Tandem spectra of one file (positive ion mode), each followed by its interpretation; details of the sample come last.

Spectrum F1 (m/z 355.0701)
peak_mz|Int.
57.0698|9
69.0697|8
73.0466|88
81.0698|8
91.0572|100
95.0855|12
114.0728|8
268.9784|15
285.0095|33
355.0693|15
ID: Reads as siloxane background ion. Eluted at 0.2 min. Collision energy 35.

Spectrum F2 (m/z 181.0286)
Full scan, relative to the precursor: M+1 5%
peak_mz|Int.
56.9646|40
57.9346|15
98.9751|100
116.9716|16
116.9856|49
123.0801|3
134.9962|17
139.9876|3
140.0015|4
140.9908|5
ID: Reads as inorganic or metal-containing ion. Eluted at 0.1 min. Collision energy 35.

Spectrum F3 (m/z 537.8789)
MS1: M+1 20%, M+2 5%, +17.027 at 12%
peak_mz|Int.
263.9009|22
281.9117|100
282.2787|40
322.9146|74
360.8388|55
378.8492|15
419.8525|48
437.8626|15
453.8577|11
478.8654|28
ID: Reads as inorganic or metal-containing ion. Eluted at 0.1 min. Collision energy 35.

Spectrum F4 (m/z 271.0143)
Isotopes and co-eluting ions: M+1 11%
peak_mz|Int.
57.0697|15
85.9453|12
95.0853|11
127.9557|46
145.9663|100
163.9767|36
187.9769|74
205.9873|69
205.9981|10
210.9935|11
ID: Reads as inorganic or metal-containing ion. Eluted at 0.1 min. Collision energy 35.

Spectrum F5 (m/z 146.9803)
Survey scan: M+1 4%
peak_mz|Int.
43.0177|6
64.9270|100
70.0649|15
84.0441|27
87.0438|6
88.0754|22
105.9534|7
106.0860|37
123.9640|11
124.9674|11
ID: Reads as inorganic or metal-containing ion. A better scan would help confirm this. Eluted at 0.2 min. Collision energy 35.

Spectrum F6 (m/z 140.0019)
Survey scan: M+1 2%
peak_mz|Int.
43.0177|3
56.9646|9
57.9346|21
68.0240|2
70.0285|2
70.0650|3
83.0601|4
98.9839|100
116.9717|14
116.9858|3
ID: Reads as inorganic or metal-containing ion. Eluted at 0.1 min. Collision energy 35.

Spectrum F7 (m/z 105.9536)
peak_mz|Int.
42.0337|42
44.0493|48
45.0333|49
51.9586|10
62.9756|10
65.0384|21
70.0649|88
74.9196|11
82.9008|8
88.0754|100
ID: Formula: undetermined. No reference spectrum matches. The spectrum may be mixed. Eluted at 0.3 min. Collision energy 35.

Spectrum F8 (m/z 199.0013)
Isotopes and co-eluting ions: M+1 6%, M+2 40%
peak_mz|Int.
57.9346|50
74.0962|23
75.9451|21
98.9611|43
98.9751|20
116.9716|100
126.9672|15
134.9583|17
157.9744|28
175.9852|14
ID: Reads as inorganic or metal-containing ion. Eluted at 0.1 min. Collision energy 35.

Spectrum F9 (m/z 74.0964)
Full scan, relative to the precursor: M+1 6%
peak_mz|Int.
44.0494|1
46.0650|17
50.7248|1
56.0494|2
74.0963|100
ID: The ion is C4H12N+. Likely class: Organonitrogen compounds. May be an in-source fragment. Eluted at 0.6 min. Collision energy 35.
Assigned peaks: 44.0494 = C2H6N+ (loss of C2H6) | 46.0650 = C2H8N+ (loss of C2H4) | 74.0963 = C4H12N+ precursor

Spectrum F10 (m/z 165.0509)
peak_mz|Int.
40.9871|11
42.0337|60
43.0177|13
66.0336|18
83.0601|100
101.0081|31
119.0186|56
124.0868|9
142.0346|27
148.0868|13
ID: Small ions: 43.0177 C2H3O+. Formula: undetermined. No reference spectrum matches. The spectrum may be mixed. Eluted at 0.1 min. Collision energy 35.

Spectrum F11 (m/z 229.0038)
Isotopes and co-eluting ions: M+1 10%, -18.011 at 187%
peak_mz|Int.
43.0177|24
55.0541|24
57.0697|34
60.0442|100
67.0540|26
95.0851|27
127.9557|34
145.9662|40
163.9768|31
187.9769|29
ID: Formula: undetermined. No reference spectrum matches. Eluted at 0.1 min. Collision energy 35.

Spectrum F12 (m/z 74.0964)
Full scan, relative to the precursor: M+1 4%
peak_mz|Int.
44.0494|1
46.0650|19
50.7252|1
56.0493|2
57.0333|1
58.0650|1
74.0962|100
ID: The ion is C4H12N+. May be an in-source fragment. Eluted at 0.5 min. Collision energy 35.
Assigned peaks: 46.0650 = C2H8N+ (loss of C2H4) | 58.0650 = C3H8N+ (loss of CH4) | 74.0962 = C4H12N+ precursor

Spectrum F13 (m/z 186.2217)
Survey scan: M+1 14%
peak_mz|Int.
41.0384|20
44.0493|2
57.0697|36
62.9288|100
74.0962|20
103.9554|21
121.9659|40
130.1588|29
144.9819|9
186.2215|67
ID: The ion is C12H28N+. Eluted at 0.5 min. Collision energy 35.

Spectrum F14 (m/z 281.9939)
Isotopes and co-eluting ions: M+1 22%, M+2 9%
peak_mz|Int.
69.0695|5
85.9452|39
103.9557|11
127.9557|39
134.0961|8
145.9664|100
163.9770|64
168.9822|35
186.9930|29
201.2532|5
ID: Reads as inorganic or metal-containing ion. Eluted at 0.1 min. Collision energy 35.

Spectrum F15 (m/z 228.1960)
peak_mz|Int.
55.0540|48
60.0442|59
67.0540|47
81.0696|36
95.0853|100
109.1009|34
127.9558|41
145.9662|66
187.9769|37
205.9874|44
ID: Ion formula probably C13H26NO2+. The spectrum may be mixed. Eluted at 0.3 min. Collision energy 35.
Assigned peaks: 55.0540 = C4H7+ (loss of C9H19NO2) | 60.0442 = C2H6NO+ (loss of C11H20O) | 67.0540 = C5H7+ (loss of C8H19NO2) | 81.0696 = C6H9+ (loss of C7H17NO2) | 95.0853 = C7H11+ (loss of C6H15NO2) | 109.1009 = C8H13+ (loss of C5H13NO2)

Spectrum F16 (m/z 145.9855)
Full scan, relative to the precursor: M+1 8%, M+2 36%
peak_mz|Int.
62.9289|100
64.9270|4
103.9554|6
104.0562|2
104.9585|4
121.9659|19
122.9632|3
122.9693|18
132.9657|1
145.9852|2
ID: Reads as inorganic or metal-containing ion. Eluted at 0.4 min. Collision energy 35.

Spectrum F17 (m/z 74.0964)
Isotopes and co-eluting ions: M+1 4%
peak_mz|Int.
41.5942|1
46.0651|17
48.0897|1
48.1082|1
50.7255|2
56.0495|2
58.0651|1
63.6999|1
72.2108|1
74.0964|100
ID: The ion is C4H12N+. May be an in-source fragment. Eluted at 0.4 min. Collision energy 35.
Assigned peaks: 46.0651 = C2H8N+ (loss of C2H4) | 58.0651 = C3H8N+ (loss of CH4) | 74.0964 = C4H12N+ precursor

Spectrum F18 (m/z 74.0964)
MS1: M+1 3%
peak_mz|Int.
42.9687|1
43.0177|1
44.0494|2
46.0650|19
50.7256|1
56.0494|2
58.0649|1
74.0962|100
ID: The ion is C4H12N+. May be an in-source fragment. Eluted at 0.1 min. Collision energy 35.
Assigned peaks: 44.0494 = C2H6N+ (loss of C2H6) | 46.0650 = C2H8N+ (loss of C2H4) | 58.0649 = C3H8N+ (loss of CH4) | 74.0962 = C4H12N+ precursor

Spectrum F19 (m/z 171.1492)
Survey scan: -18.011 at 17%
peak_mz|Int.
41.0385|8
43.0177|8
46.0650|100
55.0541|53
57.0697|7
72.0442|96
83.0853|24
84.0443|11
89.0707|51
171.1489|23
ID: Tentatively 3-Cyclohexyl-1,1-dimethylurea, CN(C)C(=O)NC1CCCCC1 (C9H18N2O, [M+H]+). Eluted at 0.2 min. Collision energy 35.
Candidates for C9H18N2O [M+H]+, with the chance of each: 50% 3-Cyclohexyl-1,1-dimethylurea, CN(C)C(=O)NC1CCCCC1 | 50% other
Assigned peaks: 41.0385 = C3H5+ (loss of C6H14N2O) | 43.0177 = C2H3O+ (loss of C7H16N2) | 46.0650 = C2H8N+ (loss of C7H11NO) | 55.0541 = C4H7+ (loss of C5H12N2O) | 57.0697 = C4H9+ (loss of C5H10N2O) | 72.0442 = C3H6NO+ (loss of C6H13N) | 83.0853 = C6H11+ (loss of C3H8N2O) | 84.0443 = C4H6NO+ (loss of C5H13N) | 89.0707 = C3H9N2O+ (loss of C6H10) | 171.1489 = C9H19N2O+ precursor

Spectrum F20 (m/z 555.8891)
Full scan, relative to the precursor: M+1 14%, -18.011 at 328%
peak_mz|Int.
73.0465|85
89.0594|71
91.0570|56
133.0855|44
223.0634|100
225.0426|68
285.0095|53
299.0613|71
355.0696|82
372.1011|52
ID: Reads as siloxane background ion. Eluted at 0.1 min. Collision energy 35.

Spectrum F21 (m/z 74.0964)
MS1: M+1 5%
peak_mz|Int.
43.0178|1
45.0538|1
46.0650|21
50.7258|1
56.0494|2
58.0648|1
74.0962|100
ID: The ion is C4H12N+. Likely class: Organonitrogen compounds. May be an in-source fragment. Eluted at 0.3 min. Collision energy 35.
Assigned peaks: 46.0650 = C2H8N+ (loss of C2H4) | 58.0648 = C3H8N+ (loss of CH4) | 74.0962 = C4H12N+ precursor

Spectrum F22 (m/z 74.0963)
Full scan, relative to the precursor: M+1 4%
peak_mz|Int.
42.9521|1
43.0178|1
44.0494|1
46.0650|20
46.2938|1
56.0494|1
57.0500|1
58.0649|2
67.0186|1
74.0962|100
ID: The ion is C4H12N+. May be an in-source fragment. Eluted at 0.1 min. Collision energy 35.
Assigned peaks: 44.0494 = C2H6N+ (loss of C2H6) | 46.0650 = C2H8N+ (loss of C2H4) | 58.0649 = C3H8N+ (loss of CH4) | 74.0962 = C4H12N+ precursor

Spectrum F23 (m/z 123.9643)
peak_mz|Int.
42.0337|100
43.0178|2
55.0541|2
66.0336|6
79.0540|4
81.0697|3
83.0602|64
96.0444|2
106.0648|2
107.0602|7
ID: Formula: undetermined. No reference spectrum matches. The spectrum may be mixed. Eluted at 0.6 min. Collision energy 35.

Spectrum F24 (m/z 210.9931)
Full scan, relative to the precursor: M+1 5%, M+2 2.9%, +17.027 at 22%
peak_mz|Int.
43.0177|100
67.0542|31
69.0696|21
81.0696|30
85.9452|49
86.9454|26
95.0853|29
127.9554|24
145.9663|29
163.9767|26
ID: Formula: undetermined. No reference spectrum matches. Eluted at 0.1 min. Collision energy 35.

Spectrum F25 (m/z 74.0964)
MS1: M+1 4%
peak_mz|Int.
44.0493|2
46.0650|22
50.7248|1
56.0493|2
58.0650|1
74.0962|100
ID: The ion is C4H12N+. May be an in-source fragment. Eluted at 0.4 min. Collision energy 35.
Assigned peaks: 44.0493 = C2H6N+ (loss of C2H6) | 46.0650 = C2H8N+ (loss of C2H4) | 58.0650 = C3H8N+ (loss of CH4) | 74.0962 = C4H12N+ precursor

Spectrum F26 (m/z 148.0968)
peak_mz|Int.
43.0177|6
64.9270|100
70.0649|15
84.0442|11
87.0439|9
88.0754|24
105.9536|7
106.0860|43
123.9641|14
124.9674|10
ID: The ion is C6H14NO3+. Some main peaks are unassigned, so the spectrum may be mixed. The spectrum may be mixed. Eluted at 0.4 min. Collision energy 35.

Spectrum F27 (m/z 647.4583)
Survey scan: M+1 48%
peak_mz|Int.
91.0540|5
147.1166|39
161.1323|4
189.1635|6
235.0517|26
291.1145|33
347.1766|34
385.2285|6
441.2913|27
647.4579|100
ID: Tentatively Irgafos 168, CC(C)(C)c1ccc(OP(Oc2ccc(C(C)(C)C)cc2C(C)(C)C)Oc2ccc(C(C)(C)C)cc2C(C)(C)C)c(C(C)(C)C)c1 or a related isomer (C42H63O3P, [M+H]+). Likely class: Benzene and substituted derivatives. Eluted at 0.1 min. Collision energy 35.
Candidates for C42H63O3P [M+H]+, with the chance of each: 31% Irgafos 168, CC(C)(C)c1ccc(OP(Oc2ccc(C(C)(C)C)cc2C(C)(C)C)Oc2ccc(C(C)(C)C)cc2C(C)(C)C)c(C(C)(C)C)c1 | 4% tris(3,5-ditert-butylphenyl) phosphite, CC(C)(C)c1cc(OP(Oc2cc(C(C)(C)C)cc(C(C)(C)C)c2)Oc2cc(C(C)(C)C)cc(C(C)(C)C)c2)cc(C(C)(C)C)c1 | 65% other
Assigned peaks: 91.0540 = C7H7+ | 147.1166 = C11H15+ | 161.1323 = C12H17+ | 189.1635 = C14H21+ | 235.0517 = C12H12O3P+ | 291.1145 = C16H20O3P+ | 347.1766 = C20H28O3P+ | 647.4579 = C42H64O3P+ precursor

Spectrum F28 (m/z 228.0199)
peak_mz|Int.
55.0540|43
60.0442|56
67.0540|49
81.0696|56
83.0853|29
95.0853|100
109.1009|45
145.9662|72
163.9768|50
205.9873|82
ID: Formula: undetermined. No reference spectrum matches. The spectrum may be mixed. Eluted at 0.2 min. Collision energy 35.

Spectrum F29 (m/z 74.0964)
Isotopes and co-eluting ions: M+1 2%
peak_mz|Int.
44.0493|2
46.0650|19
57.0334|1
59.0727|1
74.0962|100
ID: The ion is C4H12N+. May be an in-source fragment. Eluted at 0.2 min. Collision energy 35.
Assigned peaks: 44.0493 = C2H6N+ (loss of C2H6) | 46.0650 = C2H8N+ (loss of C2H4) | 74.0962 = C4H12N+ precursor

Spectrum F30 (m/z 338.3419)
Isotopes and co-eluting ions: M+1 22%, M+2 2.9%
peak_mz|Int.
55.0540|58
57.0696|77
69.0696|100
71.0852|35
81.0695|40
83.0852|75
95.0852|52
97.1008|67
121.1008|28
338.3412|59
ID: C22H44NO+; most likely C22H43NO as [M+H]+. No structure assigned. Likely class: Fatty Acyls. Eluted at 0.1 min. Collision energy 35.
Assigned peaks: 55.0540 = C4H7+ | 57.0696 = C4H9+ | 69.0696 = C5H9+ | 71.0852 = C5H11+ | 81.0695 = C6H9+ | 83.0852 = C6H11+ | 95.0852 = C7H11+ | 97.1008 = C7H13+ | 121.1008 = C9H13+ | 338.3412 = C22H44NO+ precursor

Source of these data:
Organism: Homo sapiens
Instrument: Thermo Orbitrap Fusion Lumos Tribrid
Study design: CAR-T cells generated from leukapheresis products of short-term responder leukemia patients were cultured with or without rapamycin to transiently inhibit mTOR. Metabolomics tested how mTOR inhibition changes the CAR-T cell metabolome.
Sample: health: leukemia, short-term responder to CD19 CAR T therapy; material: CAR-T cells; treatment: rapamycin (mTOR inhibitor); method: HILIC positive mode; outcome: Short term responders
Title: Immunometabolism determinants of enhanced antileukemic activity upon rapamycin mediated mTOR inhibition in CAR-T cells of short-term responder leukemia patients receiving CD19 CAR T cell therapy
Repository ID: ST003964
